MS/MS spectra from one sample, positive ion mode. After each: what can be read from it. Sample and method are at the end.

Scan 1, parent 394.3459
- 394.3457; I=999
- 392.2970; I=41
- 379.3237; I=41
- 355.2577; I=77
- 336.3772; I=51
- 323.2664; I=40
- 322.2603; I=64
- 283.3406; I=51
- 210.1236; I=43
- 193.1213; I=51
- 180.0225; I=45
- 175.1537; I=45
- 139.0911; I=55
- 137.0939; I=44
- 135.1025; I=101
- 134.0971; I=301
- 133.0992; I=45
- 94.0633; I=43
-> Composition C28H44N+; not identified further. This scan alone may not settle the call. tR 632 s.

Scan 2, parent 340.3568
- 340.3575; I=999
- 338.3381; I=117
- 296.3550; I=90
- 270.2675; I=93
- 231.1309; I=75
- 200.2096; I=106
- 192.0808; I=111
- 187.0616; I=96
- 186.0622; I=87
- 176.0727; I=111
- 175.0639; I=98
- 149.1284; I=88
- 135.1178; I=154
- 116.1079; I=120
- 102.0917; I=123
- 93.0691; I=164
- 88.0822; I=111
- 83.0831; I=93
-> Best ion formula, uncertain: C22H46NO+. This scan alone may not settle the call. tR 642 s.

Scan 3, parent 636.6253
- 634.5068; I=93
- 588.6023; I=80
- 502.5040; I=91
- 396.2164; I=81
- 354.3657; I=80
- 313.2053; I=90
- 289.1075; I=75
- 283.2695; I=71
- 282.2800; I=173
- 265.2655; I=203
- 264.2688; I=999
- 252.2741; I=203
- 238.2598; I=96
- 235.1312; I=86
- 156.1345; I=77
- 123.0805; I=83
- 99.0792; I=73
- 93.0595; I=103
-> Likely the lipid Cer 41:1;O2 (C41H81NO3, [M+H]+). tR 645 s.
Peaks:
  m/z 99.0792 C6H11O+
  m/z 123.0805 C8H11O+
  m/z 264.2688 C18H34N+
  m/z 282.2800 C18H36NO+

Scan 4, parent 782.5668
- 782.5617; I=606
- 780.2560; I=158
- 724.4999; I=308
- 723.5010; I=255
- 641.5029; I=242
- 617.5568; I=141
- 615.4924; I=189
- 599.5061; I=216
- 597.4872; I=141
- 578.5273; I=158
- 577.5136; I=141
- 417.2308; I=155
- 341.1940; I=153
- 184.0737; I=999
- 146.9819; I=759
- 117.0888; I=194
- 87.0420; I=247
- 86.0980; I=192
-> Best ion formula, uncertain: C42H82NNaO8P+. tR 649 s.
Peaks:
  m/z 146.9819 C2H5NaO4P+
  m/z 782.5617 C42H82NNaO8P+ (precursor)

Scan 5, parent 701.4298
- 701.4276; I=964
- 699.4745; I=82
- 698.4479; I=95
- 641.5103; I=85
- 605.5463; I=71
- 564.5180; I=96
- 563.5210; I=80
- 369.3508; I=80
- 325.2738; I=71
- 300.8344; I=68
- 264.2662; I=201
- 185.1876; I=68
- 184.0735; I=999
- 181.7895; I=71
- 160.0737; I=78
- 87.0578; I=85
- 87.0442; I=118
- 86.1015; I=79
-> By mass alone: 87.0442 C4H7O2+. Formula: undetermined. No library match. tR 652 s.

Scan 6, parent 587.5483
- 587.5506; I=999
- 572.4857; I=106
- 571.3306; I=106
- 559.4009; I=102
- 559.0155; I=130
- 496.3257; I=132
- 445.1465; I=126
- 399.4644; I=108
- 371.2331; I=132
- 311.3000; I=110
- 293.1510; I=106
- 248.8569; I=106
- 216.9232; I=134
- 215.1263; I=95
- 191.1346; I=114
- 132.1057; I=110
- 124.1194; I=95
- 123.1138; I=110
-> Best ion formula, uncertain: C36H72N2NaO2+. Another ion of the same compound would help confirm this. tR 653 s.

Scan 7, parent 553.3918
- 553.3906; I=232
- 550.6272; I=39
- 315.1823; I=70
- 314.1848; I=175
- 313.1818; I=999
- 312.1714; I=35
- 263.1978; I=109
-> Likely formula C30H58O5S ([M+Na]+, ion C30H58NaO5S+). tR 655 s.
Structure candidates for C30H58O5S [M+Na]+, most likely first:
  Didodecyl 3,3'-sulphinylbispropionate, CCCCCCCCCCCCOC(=O)CC[S+]([O-])CCC(=O)OCCCCCCCCCCCC 0.37
  none of these 0.63
Peaks:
  m/z 263.1978 C15H28NaO2+
  m/z 553.3906 C30H58NaO5S+ (precursor)

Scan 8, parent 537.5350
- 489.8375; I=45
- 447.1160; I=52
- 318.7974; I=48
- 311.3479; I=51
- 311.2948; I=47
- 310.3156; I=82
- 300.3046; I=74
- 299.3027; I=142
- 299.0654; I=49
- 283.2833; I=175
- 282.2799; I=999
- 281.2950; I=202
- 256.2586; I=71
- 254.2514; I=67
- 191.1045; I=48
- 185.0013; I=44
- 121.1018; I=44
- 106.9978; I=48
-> Likely formula C34H68N2O2 ([M+H]+, ion C34H69N2O2+). tR 655 s.
Structure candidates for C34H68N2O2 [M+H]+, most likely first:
  N-[2-(hexadecanoylamino)ethyl]hexadecanamide, CCCCCCCCCCCCCCCC(=O)NCCNC(=O)CCCCCCCCCCCCCCC 0.37
  2-hexyl-N-[2-(2-hexyldecanoylamino)ethyl]decanamide, CCCCCCCCC(CCCCCC)C(=O)NCCNC(=O)C(CCCCCC)CCCCCCCC 0.04
  none of these 0.59
Peaks:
  m/z 121.1018 C9H13+
  m/z 281.2950 C18H37N2+
  m/z 282.2799 C18H36NO+
  m/z 311.2948 C20H39O2+

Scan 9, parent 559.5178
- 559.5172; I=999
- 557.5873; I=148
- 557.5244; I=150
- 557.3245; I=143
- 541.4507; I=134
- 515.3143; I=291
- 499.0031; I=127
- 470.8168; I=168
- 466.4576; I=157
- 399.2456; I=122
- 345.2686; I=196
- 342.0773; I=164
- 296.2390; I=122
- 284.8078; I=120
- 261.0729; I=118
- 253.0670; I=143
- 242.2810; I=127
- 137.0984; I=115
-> Best ion formula, uncertain: C34H68N2NaO2+. Another ion of the same compound would help confirm this. Some main peaks are unassigned, so the spectrum may be mixed. tR 657 s.

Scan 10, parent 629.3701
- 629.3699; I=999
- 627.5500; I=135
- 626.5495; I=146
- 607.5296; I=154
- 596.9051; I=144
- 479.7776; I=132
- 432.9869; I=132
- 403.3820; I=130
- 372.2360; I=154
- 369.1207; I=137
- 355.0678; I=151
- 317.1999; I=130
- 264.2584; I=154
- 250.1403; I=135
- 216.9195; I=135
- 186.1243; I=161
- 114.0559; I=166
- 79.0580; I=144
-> Best ion formula, uncertain: C38H55NaO4P+. Another ion of the same compound would help confirm this. tR 688 s.

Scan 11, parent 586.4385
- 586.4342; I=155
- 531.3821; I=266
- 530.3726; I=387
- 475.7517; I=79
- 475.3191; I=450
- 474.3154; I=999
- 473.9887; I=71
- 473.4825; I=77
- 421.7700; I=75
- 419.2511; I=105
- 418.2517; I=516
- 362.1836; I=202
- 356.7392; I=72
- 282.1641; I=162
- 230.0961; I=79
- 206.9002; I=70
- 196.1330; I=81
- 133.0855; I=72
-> Likely formula C36H60NO3P ([M+H]+, ion C36H61NO3P+). This scan alone may not settle the call. tR 704 s.
Structure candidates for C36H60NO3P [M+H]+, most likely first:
  CCCCN(CCCC)P(=O)(Oc1ccc(C(C)(C)C)cc1C(C)(C)C)Oc1ccc(C(C)(C)C)cc1C(C)(C)C (in silico) 0.09
  CC(C)(C)c1cc(C(C)(C)C)c(OP(N)(=O)Oc2c(C(C)(C)C)cc(C(C)(C)C)cc2C(C)(C)C)c(C(C)(C)C)c1 (in silico) 0.03
  none of these 0.88
Peaks:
  m/z 418.2517 C24H37NO3P+
  m/z 474.3154 C28H45NO3P+
  m/z 530.3726 C32H53NO3P+
  m/z 586.4342 C36H61NO3P+ (precursor)

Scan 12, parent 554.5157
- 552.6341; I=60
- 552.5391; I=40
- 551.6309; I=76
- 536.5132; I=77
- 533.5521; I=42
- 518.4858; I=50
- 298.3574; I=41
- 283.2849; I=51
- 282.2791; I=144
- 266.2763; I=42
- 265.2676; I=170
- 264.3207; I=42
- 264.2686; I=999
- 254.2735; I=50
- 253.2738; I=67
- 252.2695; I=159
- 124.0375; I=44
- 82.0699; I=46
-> A weak lead: Cer 34:1;O3, C34H67NO4, [M+H]+. This scan alone may not settle the call. tR 710 s.
Peaks:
  m/z 252.2695 C17H34N+
  m/z 264.2686 C18H34N+
  m/z 282.2791 C18H36NO+

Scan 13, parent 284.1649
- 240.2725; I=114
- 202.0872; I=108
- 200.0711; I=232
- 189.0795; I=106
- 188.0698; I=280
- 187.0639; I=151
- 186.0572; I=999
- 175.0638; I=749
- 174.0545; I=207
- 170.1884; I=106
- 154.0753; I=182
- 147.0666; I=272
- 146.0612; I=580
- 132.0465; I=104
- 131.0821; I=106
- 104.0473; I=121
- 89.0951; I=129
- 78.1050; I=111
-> Likely formula C18H21NO2 ([M+H]+, ion C18H22NO2+). tR 711 s.
Peaks:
  m/z 89.0951 C5H13O+
  m/z 146.0612 C9H8NO+
  m/z 174.0545 C10H8NO2+
  m/z 188.0698 C11H10NO2+
  m/z 200.0711 C12H10NO2+
  m/z 202.0872 C12H12NO2+

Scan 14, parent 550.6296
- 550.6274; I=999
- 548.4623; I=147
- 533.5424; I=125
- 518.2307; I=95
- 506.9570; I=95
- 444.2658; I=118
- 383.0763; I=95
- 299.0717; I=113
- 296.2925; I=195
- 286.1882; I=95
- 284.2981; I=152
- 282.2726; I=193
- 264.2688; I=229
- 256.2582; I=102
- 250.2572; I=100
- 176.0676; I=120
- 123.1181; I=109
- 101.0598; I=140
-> Best ion formula, uncertain: C38H80N+. tR 722 s.

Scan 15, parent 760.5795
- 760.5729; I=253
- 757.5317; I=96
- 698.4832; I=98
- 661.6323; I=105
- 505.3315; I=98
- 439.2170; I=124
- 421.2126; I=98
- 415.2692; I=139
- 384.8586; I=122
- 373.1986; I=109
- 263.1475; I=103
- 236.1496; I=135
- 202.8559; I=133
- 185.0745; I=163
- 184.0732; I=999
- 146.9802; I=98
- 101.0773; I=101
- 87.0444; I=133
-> A weak lead: PC 34:1, C42H82NO8P, [M+H]+. This scan alone may not settle the call. tR 748 s.
Peaks:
  m/z 87.0444 C4H7O2+
  m/z 184.0732 C5H15NO4P+
  m/z 236.1496 C10H22NO5+
  m/z 505.3315 C26H50O7P+

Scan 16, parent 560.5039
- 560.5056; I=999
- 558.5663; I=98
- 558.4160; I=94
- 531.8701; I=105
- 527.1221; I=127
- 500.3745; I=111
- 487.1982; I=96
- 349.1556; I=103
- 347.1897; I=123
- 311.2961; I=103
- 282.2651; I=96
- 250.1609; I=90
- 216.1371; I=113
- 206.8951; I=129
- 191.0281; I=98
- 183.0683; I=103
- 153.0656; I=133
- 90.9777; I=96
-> Best ion formula, uncertain: C34H67NNaO3+. Another ion of the same compound would help confirm this. tR 751 s.

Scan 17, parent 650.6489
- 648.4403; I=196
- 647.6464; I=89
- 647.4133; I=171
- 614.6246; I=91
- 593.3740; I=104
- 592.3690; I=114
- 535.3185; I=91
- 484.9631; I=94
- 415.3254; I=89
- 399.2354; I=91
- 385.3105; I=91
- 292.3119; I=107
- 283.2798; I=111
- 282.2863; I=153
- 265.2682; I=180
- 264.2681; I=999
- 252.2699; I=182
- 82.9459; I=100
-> A weak lead: Cer 42:1;O2, C42H83NO3, [M+H]+. tR 751 s.
Peaks:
  m/z 252.2699 C17H34N+
  m/z 264.2681 C18H34N+
  m/z 614.6246 C42H80NO+

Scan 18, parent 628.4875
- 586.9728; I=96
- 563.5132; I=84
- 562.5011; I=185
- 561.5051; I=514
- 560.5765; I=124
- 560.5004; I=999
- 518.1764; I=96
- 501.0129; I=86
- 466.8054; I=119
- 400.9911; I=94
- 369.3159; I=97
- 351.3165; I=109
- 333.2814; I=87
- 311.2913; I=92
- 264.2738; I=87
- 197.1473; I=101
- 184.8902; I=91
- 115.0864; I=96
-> By mass alone: 115.0864 C5H11N2O+. Formula: undetermined. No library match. tR 752 s.

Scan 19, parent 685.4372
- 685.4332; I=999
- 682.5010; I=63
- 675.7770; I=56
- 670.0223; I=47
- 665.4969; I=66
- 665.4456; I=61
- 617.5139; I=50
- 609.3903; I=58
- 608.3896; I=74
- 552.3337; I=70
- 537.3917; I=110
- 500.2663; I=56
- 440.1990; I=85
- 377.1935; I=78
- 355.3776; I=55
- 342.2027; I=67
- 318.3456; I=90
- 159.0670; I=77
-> Composition C42H63NaO4P+; not identified further. Another ion of the same compound would help confirm this. tR 766 s.

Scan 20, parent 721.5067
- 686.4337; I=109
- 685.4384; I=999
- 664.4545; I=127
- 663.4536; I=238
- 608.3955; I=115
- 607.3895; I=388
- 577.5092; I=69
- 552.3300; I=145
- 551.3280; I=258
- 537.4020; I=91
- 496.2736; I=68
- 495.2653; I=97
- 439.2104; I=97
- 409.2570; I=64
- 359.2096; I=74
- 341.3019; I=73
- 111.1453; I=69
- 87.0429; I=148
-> Best ion formula, uncertain: C44H70N2O4P+. Another ion of the same compound would help confirm this. tR 770 s.

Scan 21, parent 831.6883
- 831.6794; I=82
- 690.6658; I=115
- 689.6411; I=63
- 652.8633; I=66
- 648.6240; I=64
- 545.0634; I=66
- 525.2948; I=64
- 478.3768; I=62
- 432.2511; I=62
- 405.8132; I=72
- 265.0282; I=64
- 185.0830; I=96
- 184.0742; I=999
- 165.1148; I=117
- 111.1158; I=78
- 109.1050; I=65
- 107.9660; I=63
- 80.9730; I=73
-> Best ion formula, uncertain: C47H96N2O7P+. This scan alone may not settle the call. tR 798 s.
Peaks:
  m/z 80.9730 H2O3P+
  m/z 111.1158 C8H15+

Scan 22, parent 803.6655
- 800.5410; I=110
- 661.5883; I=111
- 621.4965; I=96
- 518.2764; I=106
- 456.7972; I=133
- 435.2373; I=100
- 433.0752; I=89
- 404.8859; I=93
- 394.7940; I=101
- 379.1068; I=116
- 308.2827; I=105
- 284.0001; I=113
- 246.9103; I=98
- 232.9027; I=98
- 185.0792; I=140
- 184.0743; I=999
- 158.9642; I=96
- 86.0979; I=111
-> Best ion formula, uncertain: C45H92N2O7P+. tR 801 s.
Peaks:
  m/z 621.4965 C33H70N2O6P+
  m/z 661.5883 C39H82O5P+

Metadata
Source given for the study: Homo sapiens
Acquired on: maXis
Preparation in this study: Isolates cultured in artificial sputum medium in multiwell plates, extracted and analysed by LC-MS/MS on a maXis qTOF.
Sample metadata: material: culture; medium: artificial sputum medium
Study: CF Strains ASM Media
Accession: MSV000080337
